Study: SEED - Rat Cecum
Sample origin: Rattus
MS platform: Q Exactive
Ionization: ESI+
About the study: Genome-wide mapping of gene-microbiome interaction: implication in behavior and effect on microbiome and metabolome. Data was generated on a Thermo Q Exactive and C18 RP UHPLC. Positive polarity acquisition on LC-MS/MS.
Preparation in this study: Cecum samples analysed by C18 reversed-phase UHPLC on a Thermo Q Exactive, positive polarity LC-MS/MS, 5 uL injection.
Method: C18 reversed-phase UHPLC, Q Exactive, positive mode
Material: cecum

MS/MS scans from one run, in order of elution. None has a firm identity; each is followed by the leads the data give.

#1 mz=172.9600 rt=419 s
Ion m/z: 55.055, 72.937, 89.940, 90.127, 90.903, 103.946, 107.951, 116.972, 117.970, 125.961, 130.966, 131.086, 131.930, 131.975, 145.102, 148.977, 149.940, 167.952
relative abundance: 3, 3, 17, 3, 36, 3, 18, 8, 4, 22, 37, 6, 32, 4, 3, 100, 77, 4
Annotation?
Reads as inorganic or metal-containing ion.

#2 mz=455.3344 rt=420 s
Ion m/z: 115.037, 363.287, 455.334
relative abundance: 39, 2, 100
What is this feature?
Likely formula C24H48O6 ([M+Na]+, ion C24H48NaO6+).

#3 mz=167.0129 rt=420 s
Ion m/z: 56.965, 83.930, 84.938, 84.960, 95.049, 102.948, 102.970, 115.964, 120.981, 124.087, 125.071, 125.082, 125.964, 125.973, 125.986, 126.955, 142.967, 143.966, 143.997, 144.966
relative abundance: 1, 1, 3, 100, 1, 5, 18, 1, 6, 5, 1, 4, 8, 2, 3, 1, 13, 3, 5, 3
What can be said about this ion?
Reads as inorganic or metal-containing ion.

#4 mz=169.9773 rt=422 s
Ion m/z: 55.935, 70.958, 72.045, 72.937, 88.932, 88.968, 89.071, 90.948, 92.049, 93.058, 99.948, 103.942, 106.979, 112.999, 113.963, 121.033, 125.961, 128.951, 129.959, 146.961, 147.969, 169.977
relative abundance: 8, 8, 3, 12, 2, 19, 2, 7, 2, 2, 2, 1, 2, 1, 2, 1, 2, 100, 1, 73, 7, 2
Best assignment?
Reads as inorganic or metal-containing ion.

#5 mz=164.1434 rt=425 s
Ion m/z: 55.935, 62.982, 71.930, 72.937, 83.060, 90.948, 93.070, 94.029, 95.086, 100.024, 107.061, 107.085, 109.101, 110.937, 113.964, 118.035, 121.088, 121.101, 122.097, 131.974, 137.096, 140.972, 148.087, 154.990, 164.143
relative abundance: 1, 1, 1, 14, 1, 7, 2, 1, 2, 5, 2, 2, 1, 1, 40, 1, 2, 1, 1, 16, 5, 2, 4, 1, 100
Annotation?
Reads as inorganic or metal-containing ion. A better scan would help confirm this.

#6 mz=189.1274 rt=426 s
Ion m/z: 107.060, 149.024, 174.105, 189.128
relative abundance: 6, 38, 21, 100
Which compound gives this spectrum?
The ion is C13H17O+. A better scan would help confirm this.

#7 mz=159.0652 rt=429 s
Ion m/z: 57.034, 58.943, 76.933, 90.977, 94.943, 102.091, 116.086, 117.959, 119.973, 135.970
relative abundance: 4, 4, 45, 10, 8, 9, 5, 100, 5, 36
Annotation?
Reads as inorganic or metal-containing ion.

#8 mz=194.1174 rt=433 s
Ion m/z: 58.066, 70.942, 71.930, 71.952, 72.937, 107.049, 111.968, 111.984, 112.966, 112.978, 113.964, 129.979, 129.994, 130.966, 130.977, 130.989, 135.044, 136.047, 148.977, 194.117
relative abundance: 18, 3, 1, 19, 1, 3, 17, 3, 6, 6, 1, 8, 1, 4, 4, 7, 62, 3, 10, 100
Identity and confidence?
Mass differences fit C3H9N to 135.044. Likely formula C11H16NO2 ([M]+, ion C11H16NO2+).
Candidates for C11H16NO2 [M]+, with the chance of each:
(4-carboxyphenyl)methyl-trimethylazanium, C[N+](C)(C)Cc1ccc(C(=O)O)cc1 53%
other 47%

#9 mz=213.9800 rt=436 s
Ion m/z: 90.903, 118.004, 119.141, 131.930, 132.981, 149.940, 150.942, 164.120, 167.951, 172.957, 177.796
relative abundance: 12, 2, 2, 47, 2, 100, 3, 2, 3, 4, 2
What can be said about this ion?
Reads as inorganic or metal-containing ion.

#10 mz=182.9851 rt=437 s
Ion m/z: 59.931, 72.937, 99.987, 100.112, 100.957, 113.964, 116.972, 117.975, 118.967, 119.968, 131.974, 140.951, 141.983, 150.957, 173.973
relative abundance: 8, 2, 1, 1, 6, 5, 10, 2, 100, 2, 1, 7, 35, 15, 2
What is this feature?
Reads as inorganic or metal-containing ion.

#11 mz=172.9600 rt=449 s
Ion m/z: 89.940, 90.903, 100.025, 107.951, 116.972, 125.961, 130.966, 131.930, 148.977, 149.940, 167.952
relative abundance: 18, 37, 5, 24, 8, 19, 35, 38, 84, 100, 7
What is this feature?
Reads as inorganic or metal-containing ion.

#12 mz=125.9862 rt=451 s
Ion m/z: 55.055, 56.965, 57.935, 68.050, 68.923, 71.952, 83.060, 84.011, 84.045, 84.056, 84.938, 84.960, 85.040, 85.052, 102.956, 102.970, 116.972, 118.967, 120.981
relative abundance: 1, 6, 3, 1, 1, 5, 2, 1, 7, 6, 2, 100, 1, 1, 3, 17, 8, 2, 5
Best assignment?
Reads as inorganic or metal-containing ion.

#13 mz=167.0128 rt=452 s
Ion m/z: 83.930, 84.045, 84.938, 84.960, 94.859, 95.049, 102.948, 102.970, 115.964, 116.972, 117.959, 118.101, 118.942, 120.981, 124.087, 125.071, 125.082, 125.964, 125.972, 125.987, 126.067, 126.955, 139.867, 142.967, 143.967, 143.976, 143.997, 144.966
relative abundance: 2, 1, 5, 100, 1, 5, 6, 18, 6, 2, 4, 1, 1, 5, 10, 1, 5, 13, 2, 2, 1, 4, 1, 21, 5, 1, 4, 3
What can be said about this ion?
Reads as inorganic or metal-containing ion.

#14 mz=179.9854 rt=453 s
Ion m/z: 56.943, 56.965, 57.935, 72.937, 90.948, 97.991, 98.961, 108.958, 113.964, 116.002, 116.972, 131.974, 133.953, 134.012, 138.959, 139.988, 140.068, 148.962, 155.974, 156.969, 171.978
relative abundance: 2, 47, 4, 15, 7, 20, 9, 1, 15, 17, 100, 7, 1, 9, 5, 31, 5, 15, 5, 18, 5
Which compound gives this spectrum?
Reads as inorganic or metal-containing ion.

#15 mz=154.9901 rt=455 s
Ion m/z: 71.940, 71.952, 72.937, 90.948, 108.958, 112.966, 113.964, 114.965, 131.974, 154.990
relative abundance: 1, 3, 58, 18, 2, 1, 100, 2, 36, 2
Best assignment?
Reads as inorganic or metal-containing ion.
